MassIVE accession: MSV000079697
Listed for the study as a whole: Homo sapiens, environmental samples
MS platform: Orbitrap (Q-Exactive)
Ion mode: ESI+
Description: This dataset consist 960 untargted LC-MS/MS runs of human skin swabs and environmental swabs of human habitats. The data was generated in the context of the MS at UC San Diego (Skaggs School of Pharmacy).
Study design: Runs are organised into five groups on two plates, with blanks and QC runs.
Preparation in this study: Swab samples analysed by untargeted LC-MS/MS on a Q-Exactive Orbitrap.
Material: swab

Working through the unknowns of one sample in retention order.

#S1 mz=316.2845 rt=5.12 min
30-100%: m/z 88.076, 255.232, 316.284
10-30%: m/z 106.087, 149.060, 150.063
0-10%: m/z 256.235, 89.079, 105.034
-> Tentatively N,N-bis(2-hydroxyethyl)tetradecanamide, CCCCCCCCCCCCCC(=O)N(CCO)CCO or a related isomer (C18H37NO3, [M+H]+). Likely class: Fatty Acyls.
Assigned peaks: m/z 316.284 C18H38NO3+ precursor; m/z 255.232 C16H31O2+ loss of C2H7NO; m/z 106.087 C4H12NO2+; m/z 88.076 C4H10NO+
Structure candidates for C18H37NO3 [M+H]+, most likely first: N,N-bis(2-hydroxyethyl)tetradecanamide, CCCCCCCCCCCCCC(=O)N(CCO)CCO, p=0.59; other, p=0.41

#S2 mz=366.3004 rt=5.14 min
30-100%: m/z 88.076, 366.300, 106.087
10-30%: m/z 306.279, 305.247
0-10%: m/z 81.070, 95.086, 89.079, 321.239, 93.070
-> A weak lead: FA 18:3 amide of diethanolamine, C22H39NO3, [M+H]+.
Assigned peaks: m/z 366.300 C22H40NO3+ precursor; m/z 306.279 C20H36NO+ loss of C2H4O2; m/z 305.247 C20H33O2+ loss of C2H7NO; m/z 106.087 C4H12NO2+; m/z 95.086 C7H11+; m/z 93.070 C7H9+; m/z 88.076 C4H10NO+; m/z 81.070 C6H9+

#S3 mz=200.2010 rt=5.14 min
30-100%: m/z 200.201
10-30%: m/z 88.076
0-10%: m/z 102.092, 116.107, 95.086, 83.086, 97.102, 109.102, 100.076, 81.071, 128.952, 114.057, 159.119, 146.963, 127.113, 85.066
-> Likely Dodecanamide, CCCCCCCCCCCC(N)=O or a close isomer (C12H25NO, [M+H]+).
Assigned peaks: m/z 200.201 C12H26NO+ precursor; m/z 116.107 C6H14NO+ loss of C6H12; m/z 109.102 C8H13+ loss of C4H13NO; m/z 102.092 C5H12NO+ loss of C7H14; m/z 100.076 C5H10NO+; m/z 97.102 C7H13+; m/z 95.086 C7H11+; m/z 88.076 C4H10NO+; m/z 83.086 C6H11+
Structure candidates for C12H25NO [M+H]+, most likely first: Dodecanamide, CCCCCCCCCCCC(N)=O, p=0.73; other, p=0.27

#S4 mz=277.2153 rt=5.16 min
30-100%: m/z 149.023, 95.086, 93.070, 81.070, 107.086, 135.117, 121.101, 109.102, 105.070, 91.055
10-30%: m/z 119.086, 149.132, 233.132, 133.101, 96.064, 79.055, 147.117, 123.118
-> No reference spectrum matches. No confident formula. By mass alone: 149.132 C11H17+, 147.117 C11H15+, 135.117 C10H15+, 133.101 C10H13+, 121.101 C9H13+, 119.086 C9H11+, 109.102 C8H13+, 107.086 C8H11+, 105.070 C8H9+, 95.086 C7H11+, 93.070 C7H9+, 91.055 C7H7+, 81.070 C6H9+, 79.055 C6H7+.

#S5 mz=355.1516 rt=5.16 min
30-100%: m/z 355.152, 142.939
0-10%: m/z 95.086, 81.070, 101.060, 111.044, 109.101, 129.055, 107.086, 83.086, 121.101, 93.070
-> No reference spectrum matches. No confident formula. By mass alone: 129.055 C6H9O3+, 111.044 C6H7O2+, 109.101 C8H13+, 101.060 C5H9O2+, 95.086 C7H11+, 81.070 C6H9+.

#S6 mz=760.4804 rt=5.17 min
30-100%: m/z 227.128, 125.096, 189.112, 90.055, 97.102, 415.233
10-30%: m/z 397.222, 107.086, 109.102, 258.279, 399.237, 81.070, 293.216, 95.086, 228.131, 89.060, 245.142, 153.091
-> Tentative composition C39H70NO13+. This scan alone may not settle the call.
Assigned peaks: m/z 415.233 C21H35O8+; m/z 399.237 C21H35O7+; m/z 397.222 C21H33O7+; m/z 258.279 C16H36NO+; m/z 245.142 C15H19NO2+•; m/z 227.128 C12H19O4+; m/z 189.112 C9H17O4+; m/z 153.091 C9H13O2+; m/z 125.096 C8H13O+; m/z 109.102 C8H13+; m/z 107.086 C8H11+; m/z 97.102 C7H13+; m/z 95.086 C7H11+; m/z 89.060 C4H9O2+; m/z 81.070 C6H9+

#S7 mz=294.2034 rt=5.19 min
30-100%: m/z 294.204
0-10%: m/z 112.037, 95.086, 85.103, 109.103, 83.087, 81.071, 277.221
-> Tentatively N-Dodecanoyl-N-methylglycine, CCCCCCCCCCCC(=O)N(C)CC(=O)O or a related isomer (C15H29NO3, [M+Na]+). This ion alone may not settle the call.
Assigned peaks: m/z 294.204 C15H29NNaO3+ precursor; m/z 112.037 C3H7NNaO2+; m/z 95.086 C7H11+

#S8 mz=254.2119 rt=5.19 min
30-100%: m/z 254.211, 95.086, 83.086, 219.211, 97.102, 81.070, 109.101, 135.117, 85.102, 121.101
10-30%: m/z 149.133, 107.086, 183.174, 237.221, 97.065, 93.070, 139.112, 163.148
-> Tentative composition C15H28NO2+.
Assigned peaks: m/z 254.211 C15H28NO2+ precursor; m/z 183.174 C12H23O+ loss of C3H5NO; m/z 163.148 C12H19+ loss of C3H9NO2; m/z 149.133 C11H17+; m/z 139.112 C9H15O+; m/z 135.117 C10H15+; m/z 121.101 C9H13+; m/z 109.101 C8H13+; m/z 107.086 C8H11+; m/z 97.102 C7H13+; m/z 97.065 C6H9O+; m/z 95.086 C7H11+; m/z 93.070 C7H9+; m/z 85.102 C6H13+; m/z 83.086 C6H11+; m/z 81.070 C6H9+

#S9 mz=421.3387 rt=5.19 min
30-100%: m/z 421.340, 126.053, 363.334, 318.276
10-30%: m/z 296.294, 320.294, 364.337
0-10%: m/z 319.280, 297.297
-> Likely pendecamaine, CCCCCCCCCCCCCCCC(=O)NCCC[N+](C)(C)CC(=O)[O-] or a close isomer (C23H46N2O3, [M+Na]+).
Assigned peaks: m/z 421.340 C23H46N2NaO3+ precursor; m/z 363.334 C21H44N2NaO+ loss of C2H2O2; m/z 320.294 C21H38NO+; m/z 318.276 C19H37NNaO+; m/z 296.294 C19H38NO+; m/z 126.053 C4H9NNaO2+
Structure candidates for C23H46N2O3 [M+Na]+, most likely first: pendecamaine, CCCCCCCCCCCCCCCC(=O)NCCC[N+](C)(C)CC(=O)[O-], p=0.76; other, p=0.24

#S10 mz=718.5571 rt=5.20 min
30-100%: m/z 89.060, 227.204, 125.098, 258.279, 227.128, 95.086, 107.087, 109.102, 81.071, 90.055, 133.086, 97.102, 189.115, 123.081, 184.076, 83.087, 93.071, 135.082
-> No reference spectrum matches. No confident formula. By mass alone: 133.086 C6H13O3+, 123.081 C8H11O+, 109.102 C8H13+, 97.102 C7H13+, 95.086 C7H11+, 90.055 C3H8NO2+, 89.060 C4H9O2+.

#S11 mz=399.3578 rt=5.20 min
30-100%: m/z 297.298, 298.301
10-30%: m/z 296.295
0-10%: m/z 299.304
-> Composition C23H47N2O3+; not identified further. Some main peaks are unassigned, so the spectrum may be mixed.

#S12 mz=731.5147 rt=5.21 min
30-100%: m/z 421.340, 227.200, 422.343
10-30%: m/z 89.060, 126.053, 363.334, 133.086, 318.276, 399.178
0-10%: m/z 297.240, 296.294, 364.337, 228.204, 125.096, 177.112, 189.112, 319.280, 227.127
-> Composition C36H75O14+; not identified further. This scan alone may not settle the call.

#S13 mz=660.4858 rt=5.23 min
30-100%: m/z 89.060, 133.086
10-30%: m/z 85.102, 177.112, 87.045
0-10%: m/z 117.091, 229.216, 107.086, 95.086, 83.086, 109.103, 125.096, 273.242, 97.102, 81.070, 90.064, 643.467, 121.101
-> Tentatively CCCCCCCCCCOCCOCCOCCOCCOCCOCCOCCOCCOCCOCCOCCO or a related isomer (C32H66O12, [M+NH4]+). Likely class: Organooxygen compounds.
Assigned peaks: m/z 273.242 C16H33O3+; m/z 229.216 C14H29O2+; m/z 177.112 C8H17O4+; m/z 133.086 C6H13O3+; m/z 125.096 C8H13O+; m/z 121.101 C9H13+; m/z 117.091 C6H13O2+; m/z 107.086 C8H11+; m/z 97.102 C7H13+; m/z 95.086 C7H11+; m/z 89.060 C4H9O2+; m/z 87.045 C4H7O2+; m/z 85.102 C6H13+; m/z 83.086 C6H11+; m/z 81.070 C6H9+
Structure candidates for C32H66O12 [M+NH4]+, most likely first: CCCCCCCCCCOCCOCCOCCOCCOCCOCCOCCOCCOCCOCCOCCO, p=0.37; other, p=0.63

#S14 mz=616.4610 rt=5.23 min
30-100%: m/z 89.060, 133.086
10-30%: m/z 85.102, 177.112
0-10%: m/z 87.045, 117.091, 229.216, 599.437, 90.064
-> Tentatively CCCCCCCCCCOCCOCCOCCOCCOCCOCCOCCOCCOCCOCCO or a related isomer (C30H62O11, [M+NH4]+).
Assigned peaks: m/z 599.437 C30H63O11+ loss of NH3; m/z 229.216 C14H29O2+; m/z 177.112 C8H17O4+; m/z 133.086 C6H13O3+; m/z 117.091 C6H13O2+; m/z 89.060 C4H9O2+; m/z 87.045 C4H7O2+; m/z 85.102 C6H13+
Structure candidates for C30H62O11 [M+NH4]+, most likely first: CCCCCCCCCCOCCOCCOCCOCCOCCOCCOCCOCCOCCOCCO, p=0.35; other, p=0.65

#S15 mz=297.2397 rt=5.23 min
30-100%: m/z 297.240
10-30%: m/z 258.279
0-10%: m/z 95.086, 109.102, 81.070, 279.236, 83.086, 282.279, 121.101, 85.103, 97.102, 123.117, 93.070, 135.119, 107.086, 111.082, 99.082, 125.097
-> Composition C16H34NaO3+; not identified further. This ion alone may not settle the call.

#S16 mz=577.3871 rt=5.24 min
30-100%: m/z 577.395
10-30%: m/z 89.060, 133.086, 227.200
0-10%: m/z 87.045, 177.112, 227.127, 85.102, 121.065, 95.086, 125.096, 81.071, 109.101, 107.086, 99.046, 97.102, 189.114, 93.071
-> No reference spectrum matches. No confident formula. By mass alone: 133.086 C6H13O3+, 125.096 C8H13O+, 121.065 C8H9O+, 109.101 C8H13+, 107.086 C8H11+, 97.102 C7H13+, 95.086 C7H11+, 89.060 C4H9O2+, 87.045 C4H7O2+, 85.102 C6H13+, 81.071 C6H9+.

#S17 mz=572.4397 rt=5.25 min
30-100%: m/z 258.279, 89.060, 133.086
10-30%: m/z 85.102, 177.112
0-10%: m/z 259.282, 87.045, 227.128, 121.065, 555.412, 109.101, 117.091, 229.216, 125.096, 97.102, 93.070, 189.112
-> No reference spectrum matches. No confident formula. By mass alone: 133.086 C6H13O3+, 89.060 C4H9O2+, 87.045 C4H7O2+, 85.102 C6H13+.

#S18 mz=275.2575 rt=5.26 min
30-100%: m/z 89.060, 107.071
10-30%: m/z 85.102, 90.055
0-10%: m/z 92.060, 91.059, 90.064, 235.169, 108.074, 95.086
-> Likely 2-(2-dodecoxyethoxy)ethanol, CCCCCCCCCCCCOCCOCCO or a close isomer (C16H34O3, [M+H]+). Likely class: Organooxygen compounds.
Assigned peaks: m/z 107.071 C4H11O3+; m/z 95.086 C7H11+; m/z 85.102 C6H13+
Structure candidates for C16H34O3 [M+H]+, most likely first: 2-(2-dodecoxyethoxy)ethanol, CCCCCCCCCCCCOCCOCCO, p=0.74; other, p=0.26

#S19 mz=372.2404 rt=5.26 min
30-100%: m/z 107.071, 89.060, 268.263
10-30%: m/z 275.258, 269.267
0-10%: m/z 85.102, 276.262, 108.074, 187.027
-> Likely 2-(2-dodecoxyethoxy)ethyl hydrogen sulfate, CCCCCCCCCCCCOCCOCCOS(=O)(=O)O or a close isomer (C16H34O6S, [M+NH4]+). Likely class: Organic sulfuric acids and derivatives.
Assigned peaks: m/z 275.258 C16H35O3+ loss of H3NO3S; m/z 187.027 C4H11O6S+; m/z 107.071 C4H11O3+; m/z 89.060 C4H9O2+; m/z 85.102 C6H13+
Structure candidates for C16H34O6S [M+NH4]+, most likely first: 2-(2-dodecoxyethoxy)ethyl hydrogen sulfate, CCCCCCCCCCCCOCCOCCOS(=O)(=O)O, p=0.75; other, p=0.25

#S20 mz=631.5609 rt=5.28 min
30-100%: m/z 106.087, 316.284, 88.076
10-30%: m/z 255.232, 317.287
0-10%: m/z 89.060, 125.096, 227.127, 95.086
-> Tentative composition C36H75N2O6+. This ion alone may not settle the call.
Assigned peaks: m/z 316.284 C18H38NO3+; m/z 255.232 C16H31O2+; m/z 227.127 C12H19O4+; m/z 125.096 C8H13O+; m/z 106.087 C4H12NO2+; m/z 95.086 C7H11+; m/z 88.076 C4H10NO+

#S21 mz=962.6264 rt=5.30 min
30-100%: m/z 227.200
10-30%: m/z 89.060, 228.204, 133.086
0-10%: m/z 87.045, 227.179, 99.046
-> Tentative composition C44H93NNaO19+. This ion alone may not settle the call.
Assigned peaks: m/z 227.200 C14H27O2+; m/z 227.179 C17H23+; m/z 133.086 C6H13O3+; m/z 89.060 C4H9O2+; m/z 87.045 C4H7O2+

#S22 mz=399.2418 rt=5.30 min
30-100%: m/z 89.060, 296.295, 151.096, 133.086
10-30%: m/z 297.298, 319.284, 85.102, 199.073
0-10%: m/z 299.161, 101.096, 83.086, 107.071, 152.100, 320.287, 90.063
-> Tentatively 2-[2-(2-dodecoxyethoxy)ethoxy]ethyl hydrogen sulfate, CCCCCCCCCCCCOCCOCCOCCOS(=O)(=O)O or a related isomer (C18H38O7S, [M+H]+). Likely class: Organic sulfuric acids and derivatives.
Assigned peaks: m/z 319.284 C18H39O4+ loss of SO3; m/z 151.096 C6H15O4+; m/z 133.086 C6H13O3+; m/z 107.071 C4H11O3+; m/z 101.096 C6H13O+; m/z 89.060 C4H9O2+; m/z 85.102 C6H13+; m/z 83.086 C6H11+
Structure candidates for C18H38O7S [M+H]+, most likely first: 2-[2-(2-dodecoxyethoxy)ethoxy]ethyl hydrogen sulfate, CCCCCCCCCCCCOCCOCCOCCOS(=O)(=O)O, p=0.63; other, p=0.37

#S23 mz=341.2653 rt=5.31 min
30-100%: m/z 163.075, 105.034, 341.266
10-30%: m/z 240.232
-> Tentative composition C18H38NaO4+. This ion alone may not settle the call.

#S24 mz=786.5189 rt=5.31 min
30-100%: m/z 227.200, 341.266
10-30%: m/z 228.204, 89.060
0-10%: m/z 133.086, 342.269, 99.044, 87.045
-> Ion C38H76NO15+, likely [M+NH4]+ of C38H72O15; structure open. This scan alone may not settle the call.
Assigned peaks: m/z 227.200 C14H27O2+; m/z 133.086 C6H13O3+; m/z 99.044 C5H7O2+; m/z 89.060 C4H9O2+; m/z 87.045 C4H7O2+

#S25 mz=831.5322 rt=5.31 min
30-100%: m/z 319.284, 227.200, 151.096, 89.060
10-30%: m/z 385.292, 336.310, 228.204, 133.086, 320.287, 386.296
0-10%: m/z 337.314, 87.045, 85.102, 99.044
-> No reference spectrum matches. No confident formula. By mass alone: 151.096 C6H15O4+, 133.086 C6H13O3+, 89.060 C4H9O2+, 87.045 C4H7O2+.
